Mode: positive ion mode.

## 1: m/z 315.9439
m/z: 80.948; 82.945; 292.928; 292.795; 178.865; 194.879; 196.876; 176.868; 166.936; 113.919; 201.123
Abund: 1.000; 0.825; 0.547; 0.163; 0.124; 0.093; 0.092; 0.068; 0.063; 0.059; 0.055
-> Likely inorganic or metal-containing ion. (p = 0.80). Retention 37 s.

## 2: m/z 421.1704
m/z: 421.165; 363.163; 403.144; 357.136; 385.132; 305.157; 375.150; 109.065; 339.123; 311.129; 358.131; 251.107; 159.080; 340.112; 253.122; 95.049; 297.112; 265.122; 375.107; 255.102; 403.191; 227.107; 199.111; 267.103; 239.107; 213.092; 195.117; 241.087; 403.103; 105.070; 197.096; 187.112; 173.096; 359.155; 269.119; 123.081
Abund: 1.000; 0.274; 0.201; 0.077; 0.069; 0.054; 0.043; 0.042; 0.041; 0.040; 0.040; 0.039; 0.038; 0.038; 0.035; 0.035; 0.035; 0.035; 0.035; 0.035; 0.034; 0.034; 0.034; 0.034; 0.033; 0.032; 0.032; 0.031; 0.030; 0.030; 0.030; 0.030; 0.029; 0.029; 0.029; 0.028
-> Small ions: 109.065 C7H9O+, 105.070 C8H9+, 95.049 C6H7O+. No formula scored well. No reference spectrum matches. Retention 228 s.

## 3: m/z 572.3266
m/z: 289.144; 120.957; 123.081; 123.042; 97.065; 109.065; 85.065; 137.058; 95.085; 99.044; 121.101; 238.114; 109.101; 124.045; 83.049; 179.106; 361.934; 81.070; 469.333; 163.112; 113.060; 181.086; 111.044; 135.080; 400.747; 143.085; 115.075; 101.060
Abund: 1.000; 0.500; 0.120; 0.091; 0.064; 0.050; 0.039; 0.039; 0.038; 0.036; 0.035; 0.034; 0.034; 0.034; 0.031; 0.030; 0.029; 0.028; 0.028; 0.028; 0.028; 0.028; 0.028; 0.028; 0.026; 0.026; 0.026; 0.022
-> Small ions: 109.065 C7H9O+, 97.065 C6H9O+. No formula scored well. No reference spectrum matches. Retention 593 s.

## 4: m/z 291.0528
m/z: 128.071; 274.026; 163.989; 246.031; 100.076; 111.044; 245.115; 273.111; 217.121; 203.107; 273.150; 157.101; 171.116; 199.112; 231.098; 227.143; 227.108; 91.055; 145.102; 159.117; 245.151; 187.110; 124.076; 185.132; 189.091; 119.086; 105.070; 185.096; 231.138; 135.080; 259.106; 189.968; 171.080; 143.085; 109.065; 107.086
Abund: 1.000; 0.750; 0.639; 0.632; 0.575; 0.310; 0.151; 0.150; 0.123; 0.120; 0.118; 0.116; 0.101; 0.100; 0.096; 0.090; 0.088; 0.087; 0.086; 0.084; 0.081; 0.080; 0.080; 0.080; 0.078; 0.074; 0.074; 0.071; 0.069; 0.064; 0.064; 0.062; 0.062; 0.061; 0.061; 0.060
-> Neutral losses: NH3 to 274.026, CH3NO to 246.031. Small ions: 171.080 C12H11O+, 143.085 C11H11+, 135.080 C9H11O+, 119.086 C9H11+, 111.044 C6H7O2+, 109.065 C7H9O+, 107.086 C8H11+, 105.070 C8H9+, 91.055 C7H7+. Ranked ion formulas (unconfirmed): C13H12N2O4P+ (score 0.16, explains 54%); C10H12N4NaO3S+ (score 0.13, explains 54%). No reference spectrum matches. Retention 317 s.

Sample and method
Source given for the study: environmental samples
Instrument: Q Exactive
Sample metadata: setting: dark incubation experiment; material: seawater dissolved organic matter extract; extract: PPL solid-phase extraction, methanol eluate
Data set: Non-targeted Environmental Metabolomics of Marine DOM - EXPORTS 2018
